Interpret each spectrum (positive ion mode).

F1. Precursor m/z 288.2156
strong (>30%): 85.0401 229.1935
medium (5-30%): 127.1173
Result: Ion formula probably C15H30NO4+. This scan alone may not settle the call. Much of the strong signal is not assigned to this ion. It comes off at 631 s.

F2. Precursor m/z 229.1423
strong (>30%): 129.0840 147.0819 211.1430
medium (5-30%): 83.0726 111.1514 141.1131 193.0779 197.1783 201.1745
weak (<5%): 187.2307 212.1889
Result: Ion formula probably C12H21O4+. Much of the strong signal is not assigned to this ion. It comes off at 632 s.

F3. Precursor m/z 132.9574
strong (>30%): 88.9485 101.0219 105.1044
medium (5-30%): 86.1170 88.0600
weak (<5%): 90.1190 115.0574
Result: Likely inorganic or metal-containing ion. This scan alone may not settle the call. It comes off at 632 s.

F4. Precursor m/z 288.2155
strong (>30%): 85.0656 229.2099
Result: The ion is C15H30NO4+. This scan alone may not settle the call. Much of the strong signal is not assigned to this ion. It comes off at 632 s.

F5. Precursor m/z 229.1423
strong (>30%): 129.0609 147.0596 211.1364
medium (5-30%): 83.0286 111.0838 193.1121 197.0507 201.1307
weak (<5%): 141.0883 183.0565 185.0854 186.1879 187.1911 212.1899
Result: Ion formula probably C12H21O4+. This scan alone may not settle the call. Much of the strong signal is not assigned to this ion. It comes off at 633 s.

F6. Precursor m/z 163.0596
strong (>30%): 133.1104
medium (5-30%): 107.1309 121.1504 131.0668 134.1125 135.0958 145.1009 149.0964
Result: Ion formula probably C6H11O5+. This scan alone may not settle the call. Much of the strong signal is not assigned to this ion. It comes off at 633 s.

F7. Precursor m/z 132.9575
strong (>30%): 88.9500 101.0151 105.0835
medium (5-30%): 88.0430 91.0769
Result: Likely inorganic or metal-containing ion. This scan alone may not settle the call. It comes off at 633 s.

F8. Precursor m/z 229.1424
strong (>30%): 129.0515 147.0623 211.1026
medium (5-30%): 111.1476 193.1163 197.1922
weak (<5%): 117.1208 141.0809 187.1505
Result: Ion formula probably C12H21O4+. This scan alone may not settle the call. Much of the strong signal is not assigned to this ion. It comes off at 634 s.

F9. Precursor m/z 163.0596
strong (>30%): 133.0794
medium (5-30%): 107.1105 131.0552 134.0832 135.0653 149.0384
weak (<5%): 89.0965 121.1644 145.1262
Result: Ion formula probably C6H11O5+. This scan alone may not settle the call. Much of the strong signal is not assigned to this ion. It comes off at 634 s.

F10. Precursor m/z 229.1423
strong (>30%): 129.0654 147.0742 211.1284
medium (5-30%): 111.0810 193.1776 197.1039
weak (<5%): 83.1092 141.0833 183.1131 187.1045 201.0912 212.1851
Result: Ion formula probably C12H21O4+. This scan alone may not settle the call. It comes off at 635 s.

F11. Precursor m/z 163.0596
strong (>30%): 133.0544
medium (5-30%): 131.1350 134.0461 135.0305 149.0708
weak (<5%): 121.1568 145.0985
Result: Ion formula probably C6H11O5+. This scan alone may not settle the call. Much of the strong signal is not assigned to this ion. It comes off at 635 s.

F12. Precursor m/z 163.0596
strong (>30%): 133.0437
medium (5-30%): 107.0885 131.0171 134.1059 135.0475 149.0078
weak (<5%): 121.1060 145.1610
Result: Ion formula probably C6H11O5+. This scan alone may not settle the call. Much of the strong signal is not assigned to this ion. It comes off at 636 s.

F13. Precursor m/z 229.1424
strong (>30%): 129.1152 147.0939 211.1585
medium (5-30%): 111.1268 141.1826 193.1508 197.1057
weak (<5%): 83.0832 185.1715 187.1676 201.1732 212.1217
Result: The ion is C12H21O4+. This scan alone may not settle the call. Much of the strong signal is not assigned to this ion. It comes off at 637 s.

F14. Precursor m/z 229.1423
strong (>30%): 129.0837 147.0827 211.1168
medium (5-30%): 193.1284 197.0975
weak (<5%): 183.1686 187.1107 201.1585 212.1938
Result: Ion formula probably C12H21O4+. This scan alone may not settle the call. Much of the strong signal is not assigned to this ion. It comes off at 638 s.

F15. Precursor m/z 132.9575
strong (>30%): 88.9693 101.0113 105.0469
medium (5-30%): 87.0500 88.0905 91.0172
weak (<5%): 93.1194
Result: Likely inorganic or metal-containing ion. This scan alone may not settle the call. It comes off at 638 s.

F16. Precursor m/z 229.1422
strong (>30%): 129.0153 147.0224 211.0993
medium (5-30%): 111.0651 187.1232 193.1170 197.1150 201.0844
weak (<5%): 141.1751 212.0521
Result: Ion formula probably C12H21O4+. This scan alone may not settle the call. Much of the strong signal is not assigned to this ion. It comes off at 639 s.

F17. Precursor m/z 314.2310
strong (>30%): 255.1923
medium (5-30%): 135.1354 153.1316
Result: Ion formula probably C17H32NO4+. This scan alone may not settle the call. Much of the strong signal is not assigned to this ion. It comes off at 639 s.

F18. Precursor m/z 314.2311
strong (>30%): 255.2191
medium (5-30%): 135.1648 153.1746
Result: Ion formula probably C17H32NO4+. This scan alone may not settle the call. It comes off at 639 s.

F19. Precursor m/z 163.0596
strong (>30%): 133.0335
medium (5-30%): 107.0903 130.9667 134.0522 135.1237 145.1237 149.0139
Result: Ion formula probably C6H11O5+. This scan alone may not settle the call. Much of the strong signal is not assigned to this ion. It comes off at 640 s.

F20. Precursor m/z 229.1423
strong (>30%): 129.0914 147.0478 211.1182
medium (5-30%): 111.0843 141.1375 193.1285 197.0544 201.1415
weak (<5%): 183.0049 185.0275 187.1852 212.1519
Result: Ion formula probably C12H21O4+. This scan alone may not settle the call. Much of the strong signal is not assigned to this ion. It comes off at 640 s.

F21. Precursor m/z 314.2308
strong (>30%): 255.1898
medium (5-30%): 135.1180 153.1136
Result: Ion formula probably C17H32NO4+. This scan alone may not settle the call. Much of the strong signal is not assigned to this ion. It comes off at 640 s.

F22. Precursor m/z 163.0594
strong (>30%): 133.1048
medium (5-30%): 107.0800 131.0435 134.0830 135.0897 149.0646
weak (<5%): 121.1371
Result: Ion formula probably C6H11O5+. This scan alone may not settle the call. Much of the strong signal is not assigned to this ion. It comes off at 640 s.

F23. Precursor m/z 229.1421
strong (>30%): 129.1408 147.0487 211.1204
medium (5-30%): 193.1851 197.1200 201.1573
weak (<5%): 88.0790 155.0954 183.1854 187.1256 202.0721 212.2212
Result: Ion formula probably C12H21O4+. This scan alone may not settle the call. Much of the strong signal is not assigned to this ion. It comes off at 641 s.

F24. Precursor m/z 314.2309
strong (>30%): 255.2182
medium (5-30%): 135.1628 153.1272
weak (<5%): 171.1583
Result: Ion formula probably C17H32NO4+. This scan alone may not settle the call. It comes off at 641 s.
Fragment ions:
153.1272 C10H17O+

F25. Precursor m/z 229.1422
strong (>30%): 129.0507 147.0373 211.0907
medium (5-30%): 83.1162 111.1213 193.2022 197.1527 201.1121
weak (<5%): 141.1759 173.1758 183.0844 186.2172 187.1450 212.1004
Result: Ion formula probably C12H21O4+. This scan alone may not settle the call. Much of the strong signal is not assigned to this ion. It comes off at 641 s.

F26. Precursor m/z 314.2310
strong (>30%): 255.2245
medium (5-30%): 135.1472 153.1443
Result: Ion formula probably C17H32NO4+. This scan alone may not settle the call. Much of the strong signal is not assigned to this ion. It comes off at 643 s.

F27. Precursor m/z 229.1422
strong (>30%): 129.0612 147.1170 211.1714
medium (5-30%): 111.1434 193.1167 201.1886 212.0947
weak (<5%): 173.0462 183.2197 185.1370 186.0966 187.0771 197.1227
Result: Ion formula probably C12H21O4+. This scan alone may not settle the call. Much of the strong signal is not assigned to this ion. It comes off at 643 s.

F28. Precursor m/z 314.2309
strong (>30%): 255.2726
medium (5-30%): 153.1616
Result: Ion formula probably C17H32NO4+. This scan alone may not settle the call. Much of the strong signal is not assigned to this ion. It comes off at 644 s.

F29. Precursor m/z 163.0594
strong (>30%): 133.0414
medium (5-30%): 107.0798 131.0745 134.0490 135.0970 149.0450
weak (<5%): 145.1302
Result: Ion formula probably C6H11O5+. This scan alone may not settle the call. Much of the strong signal is not assigned to this ion. It comes off at 644 s.

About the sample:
Acquired on: LTQ Orbitrap Velos (Thermo Scientific)
Study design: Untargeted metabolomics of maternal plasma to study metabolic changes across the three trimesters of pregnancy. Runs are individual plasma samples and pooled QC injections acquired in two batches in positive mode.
Sample: run type: pooled QC
Data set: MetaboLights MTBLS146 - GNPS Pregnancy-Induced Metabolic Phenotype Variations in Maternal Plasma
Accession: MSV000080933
